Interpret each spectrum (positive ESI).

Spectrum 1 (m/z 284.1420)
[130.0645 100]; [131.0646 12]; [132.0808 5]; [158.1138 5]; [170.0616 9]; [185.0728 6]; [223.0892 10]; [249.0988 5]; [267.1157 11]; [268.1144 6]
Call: Tentatively cyclo(L-Trp-L-Pro), O=C1NC(Cc2c[nH]c3ccccc23)C(=O)N2CCCC12 or a related isomer (C16H17N3O2, [M+H]+). RT = 2.1 min.
Structure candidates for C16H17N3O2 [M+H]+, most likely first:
  cyclo(L-Trp-L-Pro), O=C1NC(Cc2c[nH]c3ccccc23)C(=O)N2CCCC12 (56%)
  something else (44%)

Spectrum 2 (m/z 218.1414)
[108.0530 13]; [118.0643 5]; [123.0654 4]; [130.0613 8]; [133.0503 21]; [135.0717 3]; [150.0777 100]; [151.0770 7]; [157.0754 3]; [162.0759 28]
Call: Ion C11H16N5+, likely [M+H]+ of C11H15N5; structure open. This scan alone may not settle the call. RT = 2.1 min.
Structure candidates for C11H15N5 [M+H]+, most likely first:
  CC(C)=CCNc1ncnc2c1cnn2C (24%)
  9-methyl-N-(3-methylbut-2-enyl)purin-6-amine, CC(C)=CCNc1ncnc2c1ncn2C (20%)
  7-methyl-N-(3-methylbut-2-enyl)purin-6-amine, CC(C)=CCNc1ncnc2ncn(C)c12 (4%)
  something else (52%)

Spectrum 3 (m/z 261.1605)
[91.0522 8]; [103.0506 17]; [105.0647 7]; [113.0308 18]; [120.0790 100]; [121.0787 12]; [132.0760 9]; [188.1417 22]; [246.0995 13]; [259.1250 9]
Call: Tentative composition C15H21N2O2+. RT = 2.6 min

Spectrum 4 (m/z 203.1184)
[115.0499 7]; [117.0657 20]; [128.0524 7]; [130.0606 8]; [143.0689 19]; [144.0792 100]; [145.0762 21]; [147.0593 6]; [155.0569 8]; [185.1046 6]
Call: Likely N-Acetyltryptamine, CC(=O)NCCc1c[nH]c2ccccc12 (C12H14N2O, [M+H]+). RT = 2.6 min.
Structure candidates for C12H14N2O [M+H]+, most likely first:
  N-Acetyltryptamine, CC(=O)NCCc1c[nH]c2ccccc12 (88%)
  something else (12%)

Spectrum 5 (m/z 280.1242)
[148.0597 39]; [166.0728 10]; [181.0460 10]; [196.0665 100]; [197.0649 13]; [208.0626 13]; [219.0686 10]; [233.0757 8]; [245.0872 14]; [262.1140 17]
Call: Ion C12H18N5OS+, likely [M+H]+ of C12H17N5OS; structure open. Likely class: Imidazopyrimidines. This scan alone may not settle the call. RT = 2.8 min

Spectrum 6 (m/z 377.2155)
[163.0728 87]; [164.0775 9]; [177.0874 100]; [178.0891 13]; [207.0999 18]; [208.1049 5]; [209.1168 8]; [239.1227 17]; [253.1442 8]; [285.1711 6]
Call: Likely COCN(CO)c1nc(N(COC)COC)nc(N(COC)COC)n1 (C14H28N6O6, [M+H]+). Likely class: Organonitrogen compounds. RT = 2.8 min.
Structure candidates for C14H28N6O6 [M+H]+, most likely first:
  COCN(CO)c1nc(N(COC)COC)nc(N(COC)COC)n1 (85%)
  COCN(COC)c1nc(N(COC)COC)nc(N(COC)OC)n1 (3%)
  something else (12%)

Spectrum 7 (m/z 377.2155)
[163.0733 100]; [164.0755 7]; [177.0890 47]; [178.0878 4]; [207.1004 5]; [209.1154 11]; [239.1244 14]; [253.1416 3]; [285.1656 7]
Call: Likely COCN(CO)c1nc(N(COC)COC)nc(N(COC)COC)n1 (C14H28N6O6, [M+H]+). RT = 2.9 min.
Structure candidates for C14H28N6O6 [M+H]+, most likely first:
  COCN(CO)c1nc(N(COC)COC)nc(N(COC)COC)n1 (86%)
  COCN(COC)c1nc(N(COC)COC)nc(N(COC)OC)n1 (3%)
  something else (11%)

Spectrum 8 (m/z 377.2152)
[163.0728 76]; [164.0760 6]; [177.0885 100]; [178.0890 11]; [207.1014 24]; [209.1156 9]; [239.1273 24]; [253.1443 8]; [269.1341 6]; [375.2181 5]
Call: Likely COCN(CO)c1nc(N(COC)COC)nc(N(COC)COC)n1 (C14H28N6O6, [M+H]+). RT = 2.9 min.
Structure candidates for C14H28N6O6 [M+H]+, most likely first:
  COCN(CO)c1nc(N(COC)COC)nc(N(COC)COC)n1 (84%)
  COCN(COC)c1nc(N(COC)COC)nc(N(COC)OC)n1 (3%)
  something else (13%)

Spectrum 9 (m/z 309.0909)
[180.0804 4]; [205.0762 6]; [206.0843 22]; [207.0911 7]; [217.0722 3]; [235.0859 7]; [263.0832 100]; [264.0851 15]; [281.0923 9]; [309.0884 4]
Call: Likely Flazin, O=C(O)c1cc2c([nH]c3ccccc32)c(-c2ccc(CO)o2)n1 (C17H12N2O4, [M+H]+). This scan alone may not settle the call. RT = 3.0 min.
Structure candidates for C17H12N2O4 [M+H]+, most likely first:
  Flazin, O=C(O)c1cc2c([nH]c3ccccc32)c(-c2ccc(CO)o2)n1 (72%)
  something else (28%)

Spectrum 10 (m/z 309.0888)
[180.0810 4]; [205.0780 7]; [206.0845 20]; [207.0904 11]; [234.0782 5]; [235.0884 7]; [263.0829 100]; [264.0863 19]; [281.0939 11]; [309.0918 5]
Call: Likely Flazin, O=C(O)c1cc2c([nH]c3ccccc32)c(-c2ccc(CO)o2)n1 (C17H12N2O4, [M+H]+). Likely class: Harmala alkaloids. This scan alone may not settle the call. RT = 3.0 min.
Structure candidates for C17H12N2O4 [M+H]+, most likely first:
  Flazin, O=C(O)c1cc2c([nH]c3ccccc32)c(-c2ccc(CO)o2)n1 (77%)
  something else (23%)

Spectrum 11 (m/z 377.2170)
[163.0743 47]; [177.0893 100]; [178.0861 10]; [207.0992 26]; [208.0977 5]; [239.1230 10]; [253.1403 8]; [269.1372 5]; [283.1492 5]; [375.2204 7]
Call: Peaks explained: 283.1492 C11H19N6O3+, 253.1403 C9H21N2O6+, 239.1230 C8H19N2O6+, 208.0977 C11H14NO3+, 178.0861 C10H12NO2+. Likely COCN(CO)c1nc(N(COC)COC)nc(N(COC)COC)n1 (C14H28N6O6, [M+H]+). Likely class: Organonitrogen compounds. RT = 3.2 min.
Structure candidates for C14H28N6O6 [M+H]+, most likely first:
  COCN(CO)c1nc(N(COC)COC)nc(N(COC)COC)n1 (82%)
  COCN(COC)c1nc(N(COC)COC)nc(N(COC)OC)n1 (3%)
  something else (15%)

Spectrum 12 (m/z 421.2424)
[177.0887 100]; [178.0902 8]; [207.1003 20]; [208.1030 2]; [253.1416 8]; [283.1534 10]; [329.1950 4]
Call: Likely COCOCN(COC)c1nc(N(COC)COC)nc(N(COC)COC)n1 (C16H32N6O7, [M+H]+). RT = 3.2 min.
Structure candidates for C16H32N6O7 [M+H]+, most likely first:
  COCOCN(COC)c1nc(N(COC)COC)nc(N(COC)COC)n1 (75%)
  something else (25%)

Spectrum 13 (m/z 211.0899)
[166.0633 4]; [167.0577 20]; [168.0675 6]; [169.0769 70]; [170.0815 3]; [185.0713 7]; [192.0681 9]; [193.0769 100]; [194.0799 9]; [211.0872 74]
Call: [M+H]+ of C13H10N2O; best candidate, uncertain: 1-acetyl beta carboline, CC(=O)c1nccc2c1[nH]c1ccccc12. RT = 3.4 min.
Structure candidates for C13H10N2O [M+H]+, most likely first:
  1-acetyl beta carboline, CC(=O)c1nccc2c1[nH]c1ccccc12 (55%)
  1-(9H-pyrido[3,4-b]indol-3-yl)ethanone, CC(=O)c1cc2c(cn1)[nH]c1ccccc12 (4%)
  something else (41%)

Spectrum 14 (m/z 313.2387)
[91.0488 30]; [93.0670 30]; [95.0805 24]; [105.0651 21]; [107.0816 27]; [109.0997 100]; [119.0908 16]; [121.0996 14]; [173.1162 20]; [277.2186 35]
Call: Tentative composition C18H33O4+. RT = 3.8 min

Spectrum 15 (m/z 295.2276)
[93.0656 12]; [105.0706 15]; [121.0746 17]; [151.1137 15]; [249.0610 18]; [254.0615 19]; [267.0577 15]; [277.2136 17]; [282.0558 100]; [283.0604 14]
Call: Tentative composition C18H31O3+. Some main peaks are unassigned, so the spectrum may be mixed. RT = 3.9 min

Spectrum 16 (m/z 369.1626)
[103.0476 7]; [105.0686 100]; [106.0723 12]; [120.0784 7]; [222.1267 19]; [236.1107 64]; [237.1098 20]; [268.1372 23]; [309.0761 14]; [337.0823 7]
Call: [M+H]+ of C24H20N2O2; best candidate, uncertain: O=C1c2ccccc2CN1Cc1cccc(CN2Cc3ccccc3C2=O)c1. This scan alone may not settle the call. RT = 3.9 min.
Structure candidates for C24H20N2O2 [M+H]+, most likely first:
  O=C1c2ccccc2CN1Cc1cccc(CN2Cc3ccccc3C2=O)c1 (68%)
  something else (32%)

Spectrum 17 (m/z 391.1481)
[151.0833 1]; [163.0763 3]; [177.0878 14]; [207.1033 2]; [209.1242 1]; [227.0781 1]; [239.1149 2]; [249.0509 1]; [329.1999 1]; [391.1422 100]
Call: Tentative composition C24H20N2NaO2+. Another ion of the same compound would help confirm this. RT = 4.0 min

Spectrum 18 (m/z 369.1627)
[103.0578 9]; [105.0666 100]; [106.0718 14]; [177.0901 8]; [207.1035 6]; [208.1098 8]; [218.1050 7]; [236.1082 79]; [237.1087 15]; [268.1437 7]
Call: Likely O=C1c2ccccc2CN1Cc1cccc(CN2Cc3ccccc3C2=O)c1 (C24H20N2O2, [M+H]+). RT = 4.0 min.
Structure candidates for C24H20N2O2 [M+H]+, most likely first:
  O=C1c2ccccc2CN1Cc1cccc(CN2Cc3ccccc3C2=O)c1 (73%)
  something else (27%)

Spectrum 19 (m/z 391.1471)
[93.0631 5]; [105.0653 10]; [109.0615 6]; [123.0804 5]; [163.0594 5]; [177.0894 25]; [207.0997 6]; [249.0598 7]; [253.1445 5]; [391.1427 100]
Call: Tentative composition C24H20N2NaO2+. Another ion of the same compound would help confirm this. RT = 4.0 min

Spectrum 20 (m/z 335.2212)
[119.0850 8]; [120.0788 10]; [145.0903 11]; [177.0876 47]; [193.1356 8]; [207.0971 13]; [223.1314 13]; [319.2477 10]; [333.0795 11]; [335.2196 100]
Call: Tentative composition C20H31O4+. This scan alone may not settle the call. RT = 4.6 min

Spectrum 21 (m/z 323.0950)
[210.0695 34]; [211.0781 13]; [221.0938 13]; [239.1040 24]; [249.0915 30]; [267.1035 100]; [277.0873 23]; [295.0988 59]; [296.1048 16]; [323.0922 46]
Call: Fragment formulas: 295.0988 C18H15O4+, 267.1035 C17H15O3+. Tentative composition C19H15O5+. RT = 5.1 min

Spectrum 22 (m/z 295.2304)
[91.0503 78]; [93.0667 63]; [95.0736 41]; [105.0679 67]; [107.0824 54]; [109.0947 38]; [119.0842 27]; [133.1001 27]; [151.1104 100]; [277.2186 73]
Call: The ion is C18H31O3+. This scan alone may not settle the call. Some main peaks are unassigned, so the spectrum may be mixed. RT = 5.5 min

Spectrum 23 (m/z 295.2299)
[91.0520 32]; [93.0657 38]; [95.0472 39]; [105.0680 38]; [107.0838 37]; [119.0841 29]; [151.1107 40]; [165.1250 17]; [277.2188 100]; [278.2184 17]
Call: Fragments: 277.2188 C18H29O2+, 151.1107 C10H15O+, 107.0838 C8H11+. Tentative composition C18H31O3+. RT = 5.6 min.
Structure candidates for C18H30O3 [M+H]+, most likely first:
  OPC-8, CCC=CCC1C(=O)CCC1CCCCCCCC(=O)O (32%)
  something else (68%)

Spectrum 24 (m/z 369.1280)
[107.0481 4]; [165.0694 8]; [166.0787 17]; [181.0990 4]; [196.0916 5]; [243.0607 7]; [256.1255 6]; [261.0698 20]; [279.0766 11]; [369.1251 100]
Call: Ion C21H22O4P+, likely [M+H]+ of C21H21O4P; structure open. Likely class: Organic phosphoric acids and derivatives. RT = 6.1 min.
Structure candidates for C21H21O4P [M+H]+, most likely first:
  Tri-o-tolyl phosphate, Cc1ccccc1OP(=O)(Oc1ccccc1C)Oc1ccccc1C (21%)
  Tris(4-methylphenyl) phosphate, Cc1ccc(OP(=O)(Oc2ccc(C)cc2)Oc2ccc(C)cc2)cc1 (15%)
  Tri-m-Tolyl Phosphate, Cc1cccc(OP(=O)(Oc2cccc(C)c2)Oc2cccc(C)c2)c1 (11%)
  Cc1ccc(OP(=O)(Oc2cccc(C)c2)Oc2cccc(C)c2)cc1 (3%)
  something else (50%)

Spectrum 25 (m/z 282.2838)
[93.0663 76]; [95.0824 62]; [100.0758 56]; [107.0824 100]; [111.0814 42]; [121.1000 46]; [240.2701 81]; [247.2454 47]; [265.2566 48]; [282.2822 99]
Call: Tentative composition C18H36NO+. RT = 6.8 min

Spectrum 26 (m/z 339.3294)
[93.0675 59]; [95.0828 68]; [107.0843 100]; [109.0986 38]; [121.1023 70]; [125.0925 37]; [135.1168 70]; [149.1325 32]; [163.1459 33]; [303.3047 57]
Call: Tentative composition C22H43O2+. Some main peaks are unassigned, so the spectrum may be mixed. RT = 7.2 min

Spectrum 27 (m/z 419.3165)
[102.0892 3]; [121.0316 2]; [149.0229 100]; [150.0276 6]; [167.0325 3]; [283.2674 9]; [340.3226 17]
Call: Tentatively Diisononyl phthalate, CC(C)CCCCCCOC(=O)c1ccccc1C(=O)OCCCCCCC(C)C or a related isomer (C26H42O4, [M+H]+). RT = 8.1 min.
Structure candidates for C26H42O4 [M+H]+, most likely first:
  Dinonyl phthalate, CCCCCCCCCOC(=O)c1ccccc1C(=O)OCCCCCCCCC (8%)
  Octyl decyl phthalate, CCCCCCCCCCOC(=O)c1ccccc1C(=O)OCCCCCCCC (7%)
  1-O-heptyl 2-O-(9-methyldecyl) benzene-1,2-dicarboxylate, CCCCCCCOC(=O)c1ccccc1C(=O)OCCCCCCCCC(C)C (7%)
  Diisononyl phthalate, CC(C)CCCCCCOC(=O)c1ccccc1C(=O)OCCCCCCC(C)C (6%)
  2-O-dodecyl 1-O-hexyl benzene-1,2-dicarboxylate, CCCCCCCCCCCCOC(=O)c1ccccc1C(=O)OCCCCCC (4%)
  something else (68%)

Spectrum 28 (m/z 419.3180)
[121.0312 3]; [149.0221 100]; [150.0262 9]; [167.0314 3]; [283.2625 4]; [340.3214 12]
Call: Tentatively Diisononyl phthalate, CC(C)CCCCCCOC(=O)c1ccccc1C(=O)OCCCCCCC(C)C or a related isomer (C26H42O4, [M+H]+). RT = 8.2 min.
Structure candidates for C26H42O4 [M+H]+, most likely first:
  Octyl decyl phthalate, CCCCCCCCCCOC(=O)c1ccccc1C(=O)OCCCCCCCC (22%)
  Dinonyl phthalate, CCCCCCCCCOC(=O)c1ccccc1C(=O)OCCCCCCCCC (6%)
  Diisononyl phthalate, CC(C)CCCCCCOC(=O)c1ccccc1C(=O)OCCCCCCC(C)C (4%)
  something else (68%)

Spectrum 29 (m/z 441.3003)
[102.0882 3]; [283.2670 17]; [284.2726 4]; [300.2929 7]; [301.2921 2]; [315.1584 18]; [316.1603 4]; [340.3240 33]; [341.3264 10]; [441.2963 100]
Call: The ion is C26H42NaO4+. Another ion of the same compound would help confirm this. RT = 8.2 min

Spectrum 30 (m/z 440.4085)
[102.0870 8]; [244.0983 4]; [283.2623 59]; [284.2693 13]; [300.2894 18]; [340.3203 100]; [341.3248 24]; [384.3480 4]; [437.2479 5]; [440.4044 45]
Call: Ion C27H54NO3+, likely [M+H]+ of C27H53NO3; structure open. This scan alone may not settle the call. RT = 8.4 min.
Structure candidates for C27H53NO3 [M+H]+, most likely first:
  CCCCCCCCCCCCCCCC(=O)OCCN1C(C)(C)CC(O)CC1(C)C (in silico) (17%)
  something else (83%)

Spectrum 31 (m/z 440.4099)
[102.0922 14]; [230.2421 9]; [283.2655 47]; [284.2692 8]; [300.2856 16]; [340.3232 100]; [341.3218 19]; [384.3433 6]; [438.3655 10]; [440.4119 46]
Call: Ion C27H54NO3+, likely [M+H]+ of C27H53NO3; structure open. This scan alone may not settle the call. RT = 8.5 min.
Structure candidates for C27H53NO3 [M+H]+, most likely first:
  CCCCCCCCCCCCCCCC(=O)OCCN1C(C)(C)CC(O)CC1(C)C (in silico) (17%)
  something else (83%)

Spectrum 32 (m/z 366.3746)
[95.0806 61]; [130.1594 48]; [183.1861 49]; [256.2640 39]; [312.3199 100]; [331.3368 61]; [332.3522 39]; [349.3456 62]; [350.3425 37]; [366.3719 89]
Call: Peaks explained: 350.3425 C23H44NO+, 349.3456 C24H45O+, 331.3368 C24H43+, 256.2640 C16H34NO+, 130.1594 C8H20N+. Tentative composition C24H48NO+. Some main peaks are unassigned, so the spectrum may be mixed. RT = 8.6 min

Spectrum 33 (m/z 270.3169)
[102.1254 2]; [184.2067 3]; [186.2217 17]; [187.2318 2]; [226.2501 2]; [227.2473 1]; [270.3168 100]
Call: Tentative composition C18H40N+. This scan alone may not settle the call. RT = 9.1 min

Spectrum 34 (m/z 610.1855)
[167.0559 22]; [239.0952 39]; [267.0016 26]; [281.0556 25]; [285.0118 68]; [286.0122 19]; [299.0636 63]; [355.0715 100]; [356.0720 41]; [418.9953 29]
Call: Likely siloxane background ion. RT = 9.1 min

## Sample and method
Sample origin: Actinomycetes
MS platform: micrOTOF II
Sample metadata: method: micrOTOF II
Project: Marine Actino coculture replicates
Tags: marine actinomycetes, antibiotics, microbial coculture
